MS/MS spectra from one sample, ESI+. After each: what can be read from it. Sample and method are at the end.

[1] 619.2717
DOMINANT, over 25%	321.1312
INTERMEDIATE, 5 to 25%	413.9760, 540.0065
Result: Best ion formula, uncertain: C30H44NaO12+. Observed at 4.4 min.
Peaks:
m/z 321.1312 C15H22NaO6+

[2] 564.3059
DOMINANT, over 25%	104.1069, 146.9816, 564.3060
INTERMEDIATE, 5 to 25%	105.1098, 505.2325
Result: Likely the lipid LPC 20:5 (C28H48NO7P, [M+Na]+). This ion alone may not settle the call. Observed at 10.8 min.
Peaks:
m/z 104.1069 C5H14NO+
m/z 146.9816 C2H5NaO4P+
m/z 505.2325 C25H39NaO7P+
m/z 564.3060 C28H48NNaO7P+ (precursor)

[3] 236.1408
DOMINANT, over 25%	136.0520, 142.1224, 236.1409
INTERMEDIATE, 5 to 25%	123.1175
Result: Best ion formula, uncertain: C11H23ClNO2+. Observed at 6.3 min.
Peaks:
m/z 123.1175 C9H15+
m/z 136.0520 C5H11ClNO+
m/z 142.1224 C8H16NO+
m/z 236.1409 C11H23ClNO2+ (precursor)
Possible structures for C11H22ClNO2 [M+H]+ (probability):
CC1(C)CC(O)CC(C)(C)N1OCCCl (in silico) (20%)
other (80%)

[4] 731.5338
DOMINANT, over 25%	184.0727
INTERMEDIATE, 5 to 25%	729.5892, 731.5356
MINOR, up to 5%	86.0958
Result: Best ion formula, uncertain: C39H76N2O8P+. Observed at 22.7 min.

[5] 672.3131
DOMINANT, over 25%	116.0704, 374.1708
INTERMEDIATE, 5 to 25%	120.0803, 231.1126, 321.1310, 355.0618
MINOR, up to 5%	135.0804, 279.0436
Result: Fragments with one fitting formula: 120.0803 C8H10N+, 116.0704 C5H10NO2+. Observed at 5.1 min.

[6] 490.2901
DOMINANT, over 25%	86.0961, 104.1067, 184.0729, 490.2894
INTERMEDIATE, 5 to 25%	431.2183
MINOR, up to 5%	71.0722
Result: Tentatively the lipid LPC 14:0 (C22H46NO7P, [M+Na]+). Observed at 10.5 min.
Peaks:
m/z 86.0961 C5H12N+
m/z 104.1067 C5H14NO+
m/z 490.2894 C22H46NNaO7P+ (precursor)

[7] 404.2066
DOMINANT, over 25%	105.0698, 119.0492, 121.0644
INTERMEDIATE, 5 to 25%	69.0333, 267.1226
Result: Composition C22H30NO6+; not identified further. This scan alone may not settle the call. Observed at 9.1 min.
Peaks:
m/z 69.0333 C4H5O+
m/z 105.0698 C8H9+
m/z 119.0492 C8H7O+
m/z 121.0644 C8H9O+
m/z 267.1226 C14H19O5+

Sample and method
Acquired on: impact II
Sample metadata: run type: blank
Title: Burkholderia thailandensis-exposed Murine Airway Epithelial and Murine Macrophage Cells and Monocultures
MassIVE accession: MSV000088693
